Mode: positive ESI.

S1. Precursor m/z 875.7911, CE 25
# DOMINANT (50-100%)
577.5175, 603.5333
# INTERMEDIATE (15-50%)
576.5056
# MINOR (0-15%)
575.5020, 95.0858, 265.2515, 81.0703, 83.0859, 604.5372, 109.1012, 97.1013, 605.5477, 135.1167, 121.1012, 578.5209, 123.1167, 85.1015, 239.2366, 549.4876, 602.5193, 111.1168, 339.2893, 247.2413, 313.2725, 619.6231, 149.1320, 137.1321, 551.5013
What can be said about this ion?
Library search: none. Formula: undetermined. Low-mass fragments fit 135.1167 C10H15+, 121.1012 C9H13+, 109.1012 C8H13+, 97.1013 C7H13+, 95.0858 C7H11+, 83.0859 C6H11+, 81.0703 C6H9+. Retention time: 17.6 min.

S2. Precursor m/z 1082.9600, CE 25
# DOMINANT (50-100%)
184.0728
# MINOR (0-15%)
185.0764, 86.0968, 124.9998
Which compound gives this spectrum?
Best ion formula, uncertain: C65H130N2O7P+. The selected precursor is its M+1 isotope peak. Estimated probability 0.69. Retention time: 17.7 min.

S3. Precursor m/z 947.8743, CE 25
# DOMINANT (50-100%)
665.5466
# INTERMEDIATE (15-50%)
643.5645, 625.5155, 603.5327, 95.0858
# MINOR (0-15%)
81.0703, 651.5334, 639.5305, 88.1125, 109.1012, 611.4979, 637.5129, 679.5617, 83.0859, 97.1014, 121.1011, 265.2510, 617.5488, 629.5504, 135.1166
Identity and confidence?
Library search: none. Formula: undetermined. Low-mass fragments fit 135.1166 C10H15+, 121.1011 C9H13+, 109.1012 C8H13+, 97.1014 C7H13+, 95.0858 C7H11+, 88.1125 C5H14N+, 83.0859 C6H11+, 81.0703 C6H9+. Retention time: 17.7 min.

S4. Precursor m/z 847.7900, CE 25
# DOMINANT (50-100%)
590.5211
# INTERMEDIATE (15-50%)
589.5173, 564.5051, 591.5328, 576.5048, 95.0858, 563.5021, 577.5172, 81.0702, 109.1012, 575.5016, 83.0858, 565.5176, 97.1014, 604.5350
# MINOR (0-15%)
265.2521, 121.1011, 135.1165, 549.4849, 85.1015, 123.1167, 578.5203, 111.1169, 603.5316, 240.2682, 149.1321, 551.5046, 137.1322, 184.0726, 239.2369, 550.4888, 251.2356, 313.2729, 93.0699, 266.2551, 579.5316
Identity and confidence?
Best ion formula, uncertain: C54H104NO5+. The selected precursor is its M+1 isotope peak. Retention time: 17.8 min.

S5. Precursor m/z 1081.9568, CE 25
# DOMINANT (50-100%)
184.0729 [C5H15NO4P+]
# MINOR (0-15%)
86.0968 [C5H12N+], 124.9997
Annotation?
Best ion formula, uncertain: C65H130N2O7P+. Estimated probability 0.71. Retention time: 17.8 min.

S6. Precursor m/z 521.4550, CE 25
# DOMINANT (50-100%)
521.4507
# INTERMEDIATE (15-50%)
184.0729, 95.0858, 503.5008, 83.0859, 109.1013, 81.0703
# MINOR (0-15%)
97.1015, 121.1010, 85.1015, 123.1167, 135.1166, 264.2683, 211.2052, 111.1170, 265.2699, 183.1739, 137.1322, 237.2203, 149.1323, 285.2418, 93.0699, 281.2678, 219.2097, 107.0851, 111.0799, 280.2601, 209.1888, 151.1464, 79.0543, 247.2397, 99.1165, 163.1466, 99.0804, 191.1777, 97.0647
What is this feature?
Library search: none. Formula: undetermined. Low-mass fragments fit 149.1323 C11H17+, 137.1322 C10H17+, 135.1166 C10H15+, 123.1167 C9H15+, 121.1010 C9H13+, 111.1170 C8H15+, 109.1013 C8H13+, 107.0851 C8H11+, 97.1015 C7H13+, 95.0858 C7H11+, 93.0699 C7H9+, 85.1015 C6H13+, 83.0859 C6H11+, 81.0703 C6H9+. Retention time: 17.8 min.

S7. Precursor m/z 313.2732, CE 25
# DOMINANT (50-100%)
187.1477, 95.0858 [C7H11+], 201.1633, 159.1165 [C12H15+], 109.1012 [C8H13+], 173.1321, 135.1167 [C10H15+], 81.0703 [C6H9+], 145.1009 [C11H13+], 147.1166 [C11H15+]
# INTERMEDIATE (15-50%)
161.1320 [C12H17+], 133.1010 [C10H13+], 149.1322 [C11H17+], 121.1012 [C9H13+], 203.1790, 217.1947 [C16H25+ (loss of C3H12O3)], 123.1167 [C9H15+], 83.0859 [C6H11+], 85.1015 [C6H13+], 229.1943 [C17H25+ (loss of C2H12O3)], 119.0855 [C9H11+], 97.1014 [C7H13+], 107.0855 [C8H11+], 231.2102 [C17H27+ (loss of C2H10O3)], 215.1788 [C16H23+ (loss of C3H14O3)], 257.2216, 243.2103 [C18H27+ (loss of CH10O3)], 131.0854 [C10H11+], 189.1634, 105.0702 [C8H9+], 163.1478 [C12H19+], 175.1478, 137.1324 [C10H17+], 271.2228, 205.1945, 177.1635
Best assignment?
Best ion formula, uncertain: C19H37O3+. May be an in-source fragment. Estimated probability 0.82. The spectrum may be mixed. Retention time: 17.8 min.

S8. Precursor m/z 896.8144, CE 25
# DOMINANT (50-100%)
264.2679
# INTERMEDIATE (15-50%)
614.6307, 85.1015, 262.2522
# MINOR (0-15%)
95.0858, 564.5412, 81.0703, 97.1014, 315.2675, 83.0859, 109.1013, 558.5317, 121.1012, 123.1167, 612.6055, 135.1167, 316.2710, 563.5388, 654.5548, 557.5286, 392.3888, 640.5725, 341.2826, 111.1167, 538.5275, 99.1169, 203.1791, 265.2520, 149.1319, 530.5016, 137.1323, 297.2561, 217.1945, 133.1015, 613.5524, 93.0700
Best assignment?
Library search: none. Formula: undetermined. Low-mass fragments fit 135.1167 C10H15+, 123.1167 C9H15+, 121.1012 C9H13+, 111.1167 C8H15+, 109.1013 C8H13+, 97.1014 C7H13+, 95.0858 C7H11+, 85.1015 C6H13+, 83.0859 C6H11+, 81.0703 C6H9+. Retention time: 17.8 min.

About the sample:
Species: Homo sapiens
Mass spectrometer: ABI Sciex 6600 TripleTOF
Study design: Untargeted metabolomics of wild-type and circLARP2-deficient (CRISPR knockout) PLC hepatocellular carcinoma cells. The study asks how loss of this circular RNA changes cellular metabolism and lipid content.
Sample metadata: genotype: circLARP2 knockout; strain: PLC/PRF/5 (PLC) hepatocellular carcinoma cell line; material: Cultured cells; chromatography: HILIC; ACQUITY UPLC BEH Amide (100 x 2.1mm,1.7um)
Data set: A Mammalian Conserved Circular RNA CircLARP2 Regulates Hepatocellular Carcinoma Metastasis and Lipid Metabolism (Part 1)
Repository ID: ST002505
